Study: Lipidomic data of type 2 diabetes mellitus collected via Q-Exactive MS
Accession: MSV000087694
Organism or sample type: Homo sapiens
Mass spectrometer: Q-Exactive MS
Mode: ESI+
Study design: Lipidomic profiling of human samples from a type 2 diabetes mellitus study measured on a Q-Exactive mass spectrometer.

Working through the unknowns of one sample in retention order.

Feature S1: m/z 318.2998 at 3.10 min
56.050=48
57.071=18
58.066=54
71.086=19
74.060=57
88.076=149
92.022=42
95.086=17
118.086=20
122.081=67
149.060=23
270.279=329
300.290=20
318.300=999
Composition C18H40NO3+; not identified further.
Annotated peaks: 318.300 precursor; 300.290 C18H38NO2+ loss of H2O; 122.081 C4H12NO3+; 118.086 C5H12NO2+; 95.086 C7H11+; 88.076 C4H10NO+; 74.060 C3H8NO+; 71.086 C5H11+; 58.066 C3H8N+; 57.071 C4H9+; 56.050 C3H6N+

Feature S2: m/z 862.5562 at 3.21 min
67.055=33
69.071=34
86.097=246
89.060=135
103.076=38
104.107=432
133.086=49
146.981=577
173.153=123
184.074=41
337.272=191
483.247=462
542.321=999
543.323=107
Small ions: 104.107 C5H14NO+, 89.060 C4H9O2+, 86.097 C5H12N+. Possible markers: 104.107 (choline).

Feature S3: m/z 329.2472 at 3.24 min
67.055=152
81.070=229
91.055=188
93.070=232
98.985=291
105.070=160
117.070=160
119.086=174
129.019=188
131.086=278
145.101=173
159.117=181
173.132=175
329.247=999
Composition C22H33O2+; not identified further.
Annotated peaks: 329.247 precursor; 173.132 C13H17+; 159.117 C12H15+; 145.101 C11H13+; 131.086 C10H11+; 119.086 C9H11+; 117.070 C9H9+; 105.070 C8H9+; 93.070 C7H9+; 91.055 C7H7+; 81.070 C6H9+; 67.055 C5H7+

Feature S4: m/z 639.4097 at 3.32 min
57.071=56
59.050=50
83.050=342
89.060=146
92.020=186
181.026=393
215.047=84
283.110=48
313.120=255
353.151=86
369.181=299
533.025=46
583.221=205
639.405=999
Small ions: 89.060 C4H9O2+, 83.050 C5H7O+. Possible markers: 89.060 (polyethylene glycol unit).

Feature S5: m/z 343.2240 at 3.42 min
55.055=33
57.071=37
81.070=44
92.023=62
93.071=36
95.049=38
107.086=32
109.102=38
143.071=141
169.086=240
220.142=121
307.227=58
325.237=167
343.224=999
Small ions: 143.071 C7H11O3+, 109.102 C8H13+, 107.086 C8H11+, 95.049 C6H7O+, 93.071 C7H9+, 81.070 C6H9+.

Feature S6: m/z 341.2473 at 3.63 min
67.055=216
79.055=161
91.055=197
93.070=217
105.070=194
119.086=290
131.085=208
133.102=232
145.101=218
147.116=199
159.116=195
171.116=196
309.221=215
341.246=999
Precursor loses CH4O to 309.221. Small ions: 133.102 C10H13+, 131.085 C10H11+, 119.086 C9H11+, 105.070 C8H9+, 93.070 C7H9+, 91.055 C7H7+, 79.055 C6H7+, 67.055 C5H7+. Possible markers: 91.055 (benzyl or tropylium).

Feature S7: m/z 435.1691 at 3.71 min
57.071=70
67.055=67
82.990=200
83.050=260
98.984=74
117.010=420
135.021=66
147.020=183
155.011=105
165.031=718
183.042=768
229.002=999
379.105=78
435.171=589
C19H33O7P2+; most likely C19H32O7P2 as [M+H]+. No structure assigned.

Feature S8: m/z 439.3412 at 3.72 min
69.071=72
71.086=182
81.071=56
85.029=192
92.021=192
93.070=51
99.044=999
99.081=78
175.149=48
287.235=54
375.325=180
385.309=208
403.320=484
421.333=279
Ion formula probably C26H47O5+.
Annotated peaks: 421.333 C26H45O4+ loss of H2O; 175.149 C13H19+; 99.081 C6H11O+; 99.044 C5H7O2+; 93.070 C7H9+; 85.029 C4H5O2+; 81.071 C6H9+; 71.086 C5H11+; 69.071 C5H9+

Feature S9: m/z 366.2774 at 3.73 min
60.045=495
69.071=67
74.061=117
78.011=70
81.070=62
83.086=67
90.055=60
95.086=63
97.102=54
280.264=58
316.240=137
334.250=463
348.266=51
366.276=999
Ion formula probably C19H41ClNO3+.
Annotated peaks: 366.276 precursor; 316.240 C18H35ClNO+ loss of CH6O2; 280.264 C18H34NO+ loss of CH7ClO2; 97.102 C7H13+; 95.086 C7H11+; 90.055 C3H8NO2+; 83.086 C6H11+; 81.070 C6H9+; 78.011 C2H5ClN+; 74.061 C3H8NO+; 69.071 C5H9+; 60.045 C2H6NO+

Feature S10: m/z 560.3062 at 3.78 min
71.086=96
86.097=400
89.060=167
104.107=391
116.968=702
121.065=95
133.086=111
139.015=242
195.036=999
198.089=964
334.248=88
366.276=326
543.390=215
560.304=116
Small ions: 121.065 C8H9O+, 104.107 C5H14NO+, 89.060 C4H9O2+, 86.097 C5H12N+, 71.086 C5H11+. Possible markers: 104.107 (choline), 89.060 (polyethylene glycol unit), 86.097 (leucine or isoleucine immonium).

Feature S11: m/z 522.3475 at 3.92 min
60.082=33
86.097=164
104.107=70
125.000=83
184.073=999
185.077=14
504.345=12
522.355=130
Small ions: 104.107 C5H14NO+, 86.097 C5H12N+.

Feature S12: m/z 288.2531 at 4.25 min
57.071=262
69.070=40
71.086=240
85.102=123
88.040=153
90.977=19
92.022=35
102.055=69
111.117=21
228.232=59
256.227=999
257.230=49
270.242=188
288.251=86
Composition C16H34NO3+; not identified further.

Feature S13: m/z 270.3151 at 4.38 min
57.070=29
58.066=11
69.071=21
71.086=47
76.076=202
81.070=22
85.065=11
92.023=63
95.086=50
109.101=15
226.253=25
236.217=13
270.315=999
Composition C18H40N+; not identified further.

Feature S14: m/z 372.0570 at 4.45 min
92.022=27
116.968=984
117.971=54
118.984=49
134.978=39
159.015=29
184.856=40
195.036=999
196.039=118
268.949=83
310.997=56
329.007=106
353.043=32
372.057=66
Ranked ion formulas (unconfirmed): C16H16FKN3O2S+, score 0.59. Top candidate: [M+K]+ of C16H16FN3O2S.

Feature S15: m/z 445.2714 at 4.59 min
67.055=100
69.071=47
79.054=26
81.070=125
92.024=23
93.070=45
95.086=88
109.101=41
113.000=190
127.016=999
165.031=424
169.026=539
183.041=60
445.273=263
Ion formula probably C23H42O6P+. Another ion of the same compound would help confirm this.
Annotated peaks: 445.273 precursor; 183.041 C5H12O5P+; 169.026 C4H10O5P+; 165.031 C5H10O4P+; 127.016 C2H8O4P+; 113.000 CH6O4P+; 109.101 C8H13+; 95.086 C7H11+; 93.070 C7H9+; 81.070 C6H9+; 69.071 C5H9+; 67.055 C5H7+

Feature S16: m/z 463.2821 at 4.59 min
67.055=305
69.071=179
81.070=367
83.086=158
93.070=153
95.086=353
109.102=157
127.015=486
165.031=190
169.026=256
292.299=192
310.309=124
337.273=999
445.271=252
Ion formula probably C23H44O7P+.
Annotated peaks: 445.271 C23H42O6P+ loss of H2O; 169.026 C4H10O5P+; 165.031 C5H10O4P+; 127.015 C2H8O4P+; 109.102 C8H13+; 95.086 C7H11+; 93.070 C7H9+; 83.086 C6H11+; 81.070 C6H9+; 69.071 C5H9+; 67.055 C5H7+

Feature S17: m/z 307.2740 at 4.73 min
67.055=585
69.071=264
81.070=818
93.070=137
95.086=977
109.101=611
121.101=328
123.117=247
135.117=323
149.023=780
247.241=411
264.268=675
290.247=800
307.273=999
[M+H]+ of C19H34N2O; a weak lead is [(9Z,12Z,15Z)-octadeca-9,12,15-trienyl]urea, CCC=CCC=CCC=CCCCCCCCCNC(N)=O or something close to it.
Annotated peaks: 307.273 precursor; 135.117 C10H15+; 123.117 C9H15+; 121.101 C9H13+; 109.101 C8H13+; 95.086 C7H11+; 93.070 C7H9+; 81.070 C6H9+; 69.071 C5H9+; 67.055 C5H7+
Candidates for C19H34N2O [M+H]+, with the chance of each: [(9Z,12Z,15Z)-octadeca-9,12,15-trienyl]urea, CCC=CCC=CCC=CCCCCCCCCNC(N)=O, p=0.61; not listed, p=0.39

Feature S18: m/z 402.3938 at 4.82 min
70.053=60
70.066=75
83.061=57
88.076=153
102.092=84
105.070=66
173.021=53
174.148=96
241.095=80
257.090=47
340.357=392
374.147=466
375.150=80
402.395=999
Composition C24H52NO3+; not identified further. This scan alone may not settle the call.

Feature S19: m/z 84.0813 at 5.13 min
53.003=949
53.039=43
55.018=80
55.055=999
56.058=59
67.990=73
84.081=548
Ion formula probably C5H10N+.
Annotated peaks: 84.081 precursor; 55.055 C4H7+ loss of CH3N; 53.039 C4H5+ loss of CH5N

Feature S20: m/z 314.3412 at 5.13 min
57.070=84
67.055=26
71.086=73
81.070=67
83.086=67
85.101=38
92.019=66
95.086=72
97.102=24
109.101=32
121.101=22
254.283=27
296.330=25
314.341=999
Ion formula probably C20H44NO+.
Annotated peaks: 314.341 precursor; 109.101 C8H13+; 97.102 C7H13+; 95.086 C7H11+; 85.101 C6H13+; 83.086 C6H11+; 81.070 C6H9+; 71.086 C5H11+; 67.055 C5H7+; 57.070 C4H9+

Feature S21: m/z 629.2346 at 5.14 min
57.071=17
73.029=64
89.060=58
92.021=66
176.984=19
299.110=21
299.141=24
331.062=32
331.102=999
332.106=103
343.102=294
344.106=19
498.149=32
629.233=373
Small ions: 89.060 C4H9O2+, 73.029 C3H5O2+.

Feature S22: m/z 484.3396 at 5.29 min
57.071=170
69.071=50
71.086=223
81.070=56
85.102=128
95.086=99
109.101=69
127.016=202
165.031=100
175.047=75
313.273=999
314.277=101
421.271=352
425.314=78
Ion formula probably C23H51NO7P+.

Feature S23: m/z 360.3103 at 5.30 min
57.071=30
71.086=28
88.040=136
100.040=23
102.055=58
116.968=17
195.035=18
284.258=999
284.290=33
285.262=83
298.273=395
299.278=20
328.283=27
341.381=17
C20H42NO4+; most likely C20H41NO4 as [M+H]+. No structure assigned.

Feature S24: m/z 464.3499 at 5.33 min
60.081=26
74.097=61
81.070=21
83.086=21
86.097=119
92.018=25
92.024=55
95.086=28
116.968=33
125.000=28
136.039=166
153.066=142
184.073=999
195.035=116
Ion formula probably C24H51NO5P+. Another ion of the same compound would help confirm this.
Annotated peaks: 184.073 C5H15NO4P+; 136.039 C7H6NO2+; 86.097 C5H12N+; 74.097 C4H12N+

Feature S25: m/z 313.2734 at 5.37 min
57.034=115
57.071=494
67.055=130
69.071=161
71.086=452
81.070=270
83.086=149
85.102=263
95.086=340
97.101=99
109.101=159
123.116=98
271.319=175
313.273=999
Probably MG 16:0, C19H38O4, as [M+H-H2O]+.
Annotated peaks: 313.273 precursor; 123.116 C9H15+; 109.101 C8H13+; 97.101 C7H13+; 95.086 C7H11+; 85.102 C6H13+; 83.086 C6H11+; 81.070 C6H9+; 71.086 C5H11+; 69.071 C5H9+; 67.055 C5H7+; 57.071 C4H9+; 57.034 C3H5O+

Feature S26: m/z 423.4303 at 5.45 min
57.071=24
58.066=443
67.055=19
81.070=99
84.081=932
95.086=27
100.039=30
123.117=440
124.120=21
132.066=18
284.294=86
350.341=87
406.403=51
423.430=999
[M+H]+ of C27H54N2O; probably N-(2,2,6,6-tetramethylpiperidin-4-yl)octadecanamide, CCCCCCCCCCCCCCCCCC(=O)NC1CC(C)(C)NC(C)(C)C1 or a near isomer.
Annotated peaks: 423.430 precursor; 123.117 C9H15+; 84.081 C5H10N+; 81.070 C6H9+; 58.066 C3H8N+
Candidates for C27H54N2O [M+H]+, with the chance of each: N-(2,2,6,6-tetramethylpiperidin-4-yl)octadecanamide, CCCCCCCCCCCCCCCCCC(=O)NC1CC(C)(C)NC(C)(C)C1, p=0.78; not listed, p=0.22

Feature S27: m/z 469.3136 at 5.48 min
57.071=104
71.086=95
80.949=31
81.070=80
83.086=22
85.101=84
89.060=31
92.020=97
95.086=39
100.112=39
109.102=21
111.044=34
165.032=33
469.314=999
Small ions: 111.044 C6H7O2+, 109.102 C8H13+, 100.112 C6H14N+, 95.086 C7H11+, 89.060 C4H9O2+, 85.101 C6H13+, 83.086 C6H11+, 81.070 C6H9+, 71.086 C5H11+, 57.071 C4H9+. Possible markers: 89.060 (polyethylene glycol unit).

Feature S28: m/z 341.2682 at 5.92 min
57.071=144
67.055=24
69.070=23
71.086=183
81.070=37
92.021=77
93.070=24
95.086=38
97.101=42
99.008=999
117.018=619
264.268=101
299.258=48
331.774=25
[M+H]+ of C20H36O4, probably Bis(2-ethylhexyl), CCCCC(CC)COC(=O)C=CC(=O)OCC(CC)CCCC.
Annotated peaks: 299.258 C18H35O3+ loss of C2H2O; 117.018 C4H5O4+; 99.008 C4H3O3+; 97.101 C7H13+; 71.086 C5H11+; 57.071 C4H9+ (*CCCC)
Candidates for C20H36O4 [M+H]+, with the chance of each: Bis(2-ethylhexyl), CCCCC(CC)COC(=O)C=CC(=O)OCC(CC)CCCC, p=0.77; not listed, p=0.23

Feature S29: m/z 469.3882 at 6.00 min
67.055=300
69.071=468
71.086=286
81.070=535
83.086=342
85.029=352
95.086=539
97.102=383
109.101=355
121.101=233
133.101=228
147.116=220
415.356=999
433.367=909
Ion formula probably C28H53O5+. This scan alone may not settle the call.
Annotated peaks: 147.116 C11H15+; 133.101 C10H13+; 121.101 C9H13+; 109.101 C8H13+; 97.102 C7H13+; 95.086 C7H11+; 85.029 C4H5O2+; 83.086 C6H11+; 81.070 C6H9+; 71.086 C5H11+; 69.071 C5H9+; 67.055 C5H7+
